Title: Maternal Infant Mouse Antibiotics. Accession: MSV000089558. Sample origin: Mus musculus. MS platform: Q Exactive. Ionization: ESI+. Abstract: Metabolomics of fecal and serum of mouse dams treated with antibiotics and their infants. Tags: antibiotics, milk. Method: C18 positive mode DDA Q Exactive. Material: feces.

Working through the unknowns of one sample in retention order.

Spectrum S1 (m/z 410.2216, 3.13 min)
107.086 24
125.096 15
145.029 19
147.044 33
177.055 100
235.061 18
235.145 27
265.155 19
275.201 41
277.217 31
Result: By mass alone: 125.096 C8H13O+, 107.086 C8H11+.

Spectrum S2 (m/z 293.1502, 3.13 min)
79.055 46 C6H7+
81.070 50 C6H9+
93.070 46 C7H9+
95.086 45 C7H11+
107.086 33 C8H11+
135.117 100 C10H15+
136.076 57 C8H10NO+
151.112 40 C10H15O+
275.201 42
293.150 37 C15H21N2O4+ precursor
Result: Ion formula probably C15H21N2O4+. This ion alone may not settle the call.

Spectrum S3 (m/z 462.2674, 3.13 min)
126.022 98 C2H8NO3S+
145.102 20 C11H13+
159.117 22 C12H15+
199.149 21 C15H19+
208.064 20 C7H14NO4S+
209.133 27 C16H17+
290.103 21
308.113 100
319.243 24 C24H31+
337.253 42 C24H33O+
Result: Ion formula probably C26H40NO4S+.

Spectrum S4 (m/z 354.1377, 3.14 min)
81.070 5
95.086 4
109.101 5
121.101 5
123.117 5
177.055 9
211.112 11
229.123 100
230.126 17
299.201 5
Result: By mass alone: 109.101 C8H13+, 81.070 C6H9+. Formula candidates: C17H24NO5S+ 0.20.

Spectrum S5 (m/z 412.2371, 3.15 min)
67.055 23 C5H7+
81.070 30 C6H9+
95.086 25 C7H11+
97.101 54 C7H13+
107.086 22 C8H11+
125.096 72 C8H13O+
171.102 51 C9H15O3+
189.112 87 C9H17O4+
277.217 100
279.233 33
Result: Ion formula probably C18H38NO7S+.

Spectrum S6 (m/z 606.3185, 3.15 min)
72.081 6 C4H10N+
107.049 13 C7H7O+
149.060 6 C9H9O2+
206.118 100 C12H16NO2+
207.121 13
222.113 10 C12H16NO3+
236.129 6 C13H18NO3+
277.192 32 C16H25N2O2+
278.195 5
440.255 13 C25H34N3O4+
Result: Ion formula probably C34H44N3O7+.
Structure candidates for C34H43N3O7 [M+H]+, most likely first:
O=C(CCc1ccc(O)cc1)NCCCCN(CCCNC(=O)CCc1ccc(O)cc1)C(=O)CCc1ccc(O)c(O)c1 (in silico): 0.06
O=C(CCc1ccc(O)c(O)c1)NCCCCN(CCCNC(=O)CCc1ccc(O)cc1)C(=O)CCc1ccc(O)cc1 (in silico): 0.04
something else: 0.90

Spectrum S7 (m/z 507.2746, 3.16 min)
60.081 44 C3H10N+
85.029 100 C4H5O2+
95.086 36 C7H11+
120.081 50 C8H10N+
121.101 34 C9H13+
126.022 99 C2H8NO3S+
206.082 48 C11H12NO3+
221.154 41 C14H21O2+
382.259 51 C21H36NO5+
507.274 40 C23H43N2O8S+ precursor
Result: Likely formula C23H42N2O8S ([M+H]+, ion C23H43N2O8S+).
Structure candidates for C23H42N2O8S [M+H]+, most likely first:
C[N+](C)(C)CC(CC(=O)[O-])OC(=O)CCCCCCCC=CCCCC(=O)NCCS(=O)(=O)O (in silico): 0.11
something else: 0.89

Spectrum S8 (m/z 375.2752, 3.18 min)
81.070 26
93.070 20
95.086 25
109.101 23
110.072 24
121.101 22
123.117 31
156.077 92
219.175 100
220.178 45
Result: Ion formula probably C20H39O6+. This scan alone may not settle the call.

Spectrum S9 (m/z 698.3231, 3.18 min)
70.066 23 C4H8N+
86.097 29 C5H12N+
116.071 22 C5H10NO2+
120.081 13 C8H10N+
180.102 64 C10H14NO2+
225.139 27
283.145 38
301.156 42 C17H21N2O3+
325.155 23
450.170 100 C21H28N3O6S+
Result: Likely formula C35H47N5O8S ([M+H]+, ion C35H48N5O8S+). This scan alone may not settle the call.

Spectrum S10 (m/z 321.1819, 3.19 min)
81.070 48 C6H9+
93.070 44 C7H9+
95.086 39 C7H11+
108.081 61 C7H10N+
126.092 46 C7H12NO+
150.092 74 C9H12NO+
168.102 100 C9H14NO2+
175.076 48 C11H11O2+
178.087 58 C10H12NO2+
285.113 66
Result: Likely formula C17H24N2O4 ([M+H]+, ion C17H25N2O4+). This scan alone may not settle the call.

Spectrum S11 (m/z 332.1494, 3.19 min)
81.070 2
105.034 7 C7H5O+
105.070 2
133.065 14 C9H9O+
149.060 100 C9H9O2+
150.063 11
174.091 2
225.091 3
297.112 5 C18H17O4+
315.122 3
Result: Likely Diethylene glycol dibenzoate, O=C(OCCOCCOC(=O)c1ccccc1)c1ccccc1 or a close isomer (C18H18O5, [M+NH4]+). Likely class: Benzene and substituted derivatives.
Structure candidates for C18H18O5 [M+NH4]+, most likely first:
Diethylene glycol dibenzoate, O=C(OCCOCCOC(=O)c1ccccc1)c1ccccc1: 0.47
something else: 0.53

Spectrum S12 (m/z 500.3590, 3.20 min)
101.060 44 C5H9O2+
126.022 100
166.050 61 C8H8NO3+
211.148 65 C16H19+
245.165 46
253.196 55 C19H25+
281.227 49
323.237 60
411.290 83 C27H39O3+
429.301 50 C27H41O4+
Result: Ion formula probably C27H50NO7+.

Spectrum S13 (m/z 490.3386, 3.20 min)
70.066 28 C4H8N+
85.029 95 C4H5O2+
86.097 71 C5H12N+
95.086 31 C7H11+
116.071 88 C5H10NO2+
120.081 100 C8H10N+
123.044 33 C7H7O2+
233.165 26
249.149 29 C15H21O3+
410.254 50 C22H36NO6+
Result: Tentatively the lipid CAR 18:1;O4 (C25H47NO8, [M+H]+).

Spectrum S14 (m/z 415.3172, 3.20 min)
70.066 42 C4H8N+
72.081 100 C4H10N+
81.070 47 C6H9+
95.086 36 C7H11+
126.022 36
240.160 43 C13H22NO3+
257.186 66 C13H25N2O3+
319.225 54
397.307 35 C22H41N2O4+
415.317 36 C22H43N2O5+ precursor
Result: Likely formula C22H42N2O5 ([M+H]+, ion C22H43N2O5+). This scan alone may not settle the call.

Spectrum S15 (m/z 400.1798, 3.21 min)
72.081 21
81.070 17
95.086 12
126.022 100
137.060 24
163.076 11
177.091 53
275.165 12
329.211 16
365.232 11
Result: By mass alone: 137.060 C8H9O2+, 95.086 C7H11+, 81.070 C6H9+, 72.081 C4H10N+. Formula candidates: C19H30NO6S+ 0.22.

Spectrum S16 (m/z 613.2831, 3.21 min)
126.022 100 C2H8NO3S+
202.084 39
209.133 38
227.143 33 C16H19O+
319.243 45
337.253 73
365.148 62
462.268 84
463.271 28
480.279 30
Result: Tentatively 3-Sulfocholyltaurine, CC(CCC(=O)NCCS(=O)(=O)O)C1CCC2C3C(O)CC4CC(OS(=O)(=O)O)CCC4(C)C3CC(O)C12C or a related isomer (C26H45NO10S2, [M+NH4]+). This scan alone may not settle the call.
Structure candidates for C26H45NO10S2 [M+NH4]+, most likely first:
3-Sulfocholyltaurine, CC(CCC(=O)NCCS(=O)(=O)O)C1CCC2C3C(O)CC4CC(OS(=O)(=O)O)CCC4(C)C3CC(O)C12C: 0.25
CC(CCC(=O)NCCS(=O)(=O)O)C1CCC2C3C(OS(=O)(=O)O)CC4CC(O)CCC4(C)C3CC(O)C12C: 0.12
CC(CCC(=O)NCCS(=O)(=O)O)C1CCC2C3C(O)CC4CC(O)CCC4(C)C3CC(OS(=O)(=O)O)C12C (in silico): 0.03
something else: 0.60

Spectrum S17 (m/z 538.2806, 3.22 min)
74.060 7 C3H8NO+
84.045 8 C4H6NO+
86.097 15 C5H12N+
116.071 7 C5H10NO2+
129.066 16
130.050 20 C5H8NO3+
147.077 12
148.004 100
180.102 9 C10H14NO2+
218.103 12 C9H16NO5+
Result: Likely formula C26H45NO7S ([M+Na]+, ion C26H45NNaO7S+). This ion alone may not settle the call.

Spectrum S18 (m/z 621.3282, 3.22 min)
86.097 17 C5H12N+
116.071 21 C5H10NO2+
120.081 19 C8H10N+
137.060 31 C8H9O2+
299.140 22 C17H19N2O3+
346.193 10 C22H24N3O+
373.176 100 C20H25N2O5+
374.181 18
464.218 14 C26H30N3O5+
466.234 17 C26H32N3O5+
Result: Ion formula probably C34H45N4O7+. This scan alone may not settle the call.

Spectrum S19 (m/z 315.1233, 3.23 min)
95.086 3
105.034 17 C7H5O+ benzoyl
108.045 2
149.060 100 C9H9O2+
150.063 10
156.077 4
157.080 3
158.007 3
159.011 2
263.165 5
Result: Likely Diethylene glycol dibenzoate, O=C(OCCOCCOC(=O)c1ccccc1)c1ccccc1 (C18H18O5, [M+H]+).
Structure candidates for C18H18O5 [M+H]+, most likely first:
Diethylene glycol dibenzoate, O=C(OCCOCCOC(=O)c1ccccc1)c1ccccc1: 0.81
something else: 0.19

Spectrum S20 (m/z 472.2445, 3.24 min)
124.076 5 C7H10NO+
136.040 4
166.087 2
168.066 6 C8H10NO3+
180.102 100 C10H14NO2+
181.106 10
303.171 22 C17H23N2O3+
304.174 4
347.161 20 C18H23N2O5+
348.164 5
Result: Ion formula probably C25H34N3O6+. This ion alone may not settle the call.

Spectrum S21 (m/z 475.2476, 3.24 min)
60.081 16 C3H10N+
85.029 100 C4H5O2+
86.097 20 C5H12N+
116.071 49 C5H10NO2+
120.081 42 C8H10N+
122.027 16 C3H8NO2S+
154.050 31 C7H8NO3+
180.102 18 C10H14NO2+
253.144 19 C14H21O4+
475.248 20 C22H39N2O7S+ precursor
Result: Likely formula C22H38N2O7S ([M+H]+, ion C22H39N2O7S+). This scan alone may not settle the call.
Structure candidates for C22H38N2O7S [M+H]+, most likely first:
CCCCCC=CC(CC(=O)OC(CC(=O)[O-])C[N+](C)(C)C)SCC(NC(C)=O)C(=O)O (in silico): 0.11
something else: 0.89

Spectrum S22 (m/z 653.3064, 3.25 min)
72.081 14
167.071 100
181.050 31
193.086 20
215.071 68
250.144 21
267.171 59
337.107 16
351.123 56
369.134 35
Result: By mass alone: 72.081 C4H10N+.

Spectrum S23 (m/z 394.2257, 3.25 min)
72.081 45
81.070 38 C6H9+
95.086 28 C7H11+
121.101 42 C9H13+
135.117 28 C10H15+
271.170 34
277.217 100
342.243 41
359.270 74
377.281 34
Result: Ion formula C18H36NO6S+; adduct and structure open. This scan alone may not settle the call.

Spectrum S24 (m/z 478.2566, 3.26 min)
70.066 7 C4H8N+
86.097 9 C5H12N+
116.071 47 C5H10NO2+
120.081 100 C8H10N+
121.084 9
126.022 32
188.128 21 C9H18NO3+
216.123 9 C10H18NO4+
234.149 9 C14H20NO2+
263.139 16 C14H19N2O3+
Result: Likely formula C24H35N3O7 ([M+H]+, ion C24H36N3O7+). Likely class: Carboxylic acids and derivatives. This scan alone may not settle the call.

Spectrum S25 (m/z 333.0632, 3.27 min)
81.070 2
95.086 2
105.034 10 C7H5O+
109.102 1
121.101 2
130.065 7 C9H8N+
149.060 100 C9H9O2+
150.063 15
188.071 2
333.063 44 C12H14N4NaO4S+ precursor
Result: Likely Sulfadimethoxine, COc1cc(NS(=O)(=O)c2ccc(N)cc2)nc(OC)n1 (C12H14N4O4S, [M+Na]+). Likely class: Benzene and substituted derivatives. This ion alone may not settle the call.

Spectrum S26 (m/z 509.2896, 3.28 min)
70.066 24 C4H8N+
85.029 36 C4H5O2+
93.070 13 C7H9+
95.086 14 C7H11+
116.071 100 C5H10NO2+
120.081 87 C8H10N+
121.101 17 C9H13+
126.022 21 C2H8NO3S+
180.102 37 C10H14NO2+
301.153 13 C14H23NO6+•
Result: Likely formula C23H44N2O8S ([M+H]+, ion C23H45N2O8S+). This scan alone may not settle the call.
Structure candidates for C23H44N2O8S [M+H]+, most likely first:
C[N+](C)(C)CC(CC(=O)[O-])OC(=O)CCCCCCCCCCCCC(=O)NCCS(=O)(=O)O (in silico): 0.12
something else: 0.88

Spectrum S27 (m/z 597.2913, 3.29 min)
85.065 12 C5H9O+
86.097 13 C5H12N+
126.022 100 C2H8NO3S+
149.133 12 C11H17+
161.133 13 C12H17+
201.164 16 C15H21+
206.118 17 C12H16NO2+
208.064 15 C7H14NO4S+
339.269 11 C24H35O+
464.283 32
Result: Likely Taurochenodeoxycholic acid 3-sulfate, CC(CCC(=O)NCCS(=O)(=O)O)C1CCC2C3C(O)CC4CC(OS(=O)(=O)O)CCC4(C)C3CCC12C or a close isomer (C26H45NO9S2, [M+NH4]+). Likely class: Steroids and steroid derivatives.
Structure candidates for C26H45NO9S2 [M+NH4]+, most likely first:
Taurochenodeoxycholic acid 3-sulfate, CC(CCC(=O)NCCS(=O)(=O)O)C1CCC2C3C(O)CC4CC(OS(=O)(=O)O)CCC4(C)C3CCC12C: 0.37
Taurochenodeoxycholic acid 7-sulfate, CC(CCC(=O)NCCS(=O)(=O)O)C1CCC2C3C(OS(=O)(=O)O)CC4CC(O)CCC4(C)C3CCC12C: 0.13
taurodeoxycholic acid 3-sulfate, CC(CCC(=O)NCCS(=O)(=O)O)C1CCC2C3CCC4CC(OS(=O)(=O)O)CCC4(C)C3CC(O)C12C: 0.05
something else: 0.45

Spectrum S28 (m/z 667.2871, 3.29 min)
137.060 19 C8H9O2+
145.029 34 C9H5O2+
167.071 43 C9H11O3+
177.055 80 C10H9O3+
181.050 100 C9H9O4+
207.065 23 C11H11O4+
208.074 40 C11H12O4+•
225.076 51 C11H13O5+
226.084 28 C11H14O5+•
267.171 22 C14H23N2O3+
Result: Ion formula probably C35H43N2O11+. This scan alone may not settle the call.

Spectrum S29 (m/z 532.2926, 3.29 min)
86.097 11 C5H12N+
116.071 7 C5H10NO2+
120.081 8 C8H10N+
126.022 100 C2H8NO3S+
253.195 7 C19H25+
255.212 9 C19H27+
259.108 14
261.124 5
337.253 6 C24H33O+
353.248 5 C24H33O2+
Result: Ion formula probably C26H46NO8S+. This scan alone may not settle the call.
Structure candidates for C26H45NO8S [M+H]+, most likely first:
CC(CC(O)C(=O)NCCS(=O)(=O)O)C1CC(O)C2C3C(O)CC4CC(O)CCC4(C)C3CCC12C: 0.05
CC(CC(O)C(=O)NCCS(=O)(=O)O)C1CCC2C3C(O)C(O)C4CC(O)CCC4(C)C3CCC12C (in silico): 0.05
something else: 0.90

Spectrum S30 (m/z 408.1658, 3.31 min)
81.070 62 C6H9+
95.086 40 C7H11+
107.086 49 C8H11+
133.101 45 C10H13+
155.107 34 C9H15O2+
275.201 100
277.217 42
293.211 87
355.119 49 C20H19O6+
373.129 39 C20H21O7+
Result: Ion formula probably C20H26NO8+. This scan alone may not settle the call.

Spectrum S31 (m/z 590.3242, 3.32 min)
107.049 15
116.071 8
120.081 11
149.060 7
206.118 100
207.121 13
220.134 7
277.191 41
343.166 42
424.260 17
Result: By mass alone: 120.081 C8H10N+, 116.071 C5H10NO2+, 107.049 C7H7O+.

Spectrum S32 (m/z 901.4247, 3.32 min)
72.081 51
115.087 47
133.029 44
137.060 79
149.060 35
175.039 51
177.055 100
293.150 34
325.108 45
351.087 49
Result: By mass alone: 137.060 C8H9O2+, 115.087 C5H11N2O+, 72.081 C4H10N+.

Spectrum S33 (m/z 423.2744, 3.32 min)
81.070 20 C6H9+
95.086 27 C7H11+
147.044 39 C9H7O2+
159.117 21 C12H15+
177.055 100 C10H9O3+
249.160 25
251.180 37
351.233 38 C24H31O2+
369.243 34 C24H33O3+
387.252 19 C24H35O4+
Result: Ion formula probably C24H39O6+.
Structure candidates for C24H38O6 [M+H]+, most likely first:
CC(C=CC(=O)O)C1CCC2C3C(O)C(O)C4CC(O)CCC4(C)C3CC(O)C12C: 0.22
something else: 0.78

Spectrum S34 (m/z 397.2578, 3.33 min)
59.050 81 C3H7O+
72.081 31
91.054 21 C7H7+
131.071 100 C6H11O3+
149.075 32
190.086 54
267.117 53
361.286 17
379.296 24
397.257 89 C20H38NaO6+ precursor
Result: Ion formula probably C20H38NaO6+. This ion alone may not settle the call.
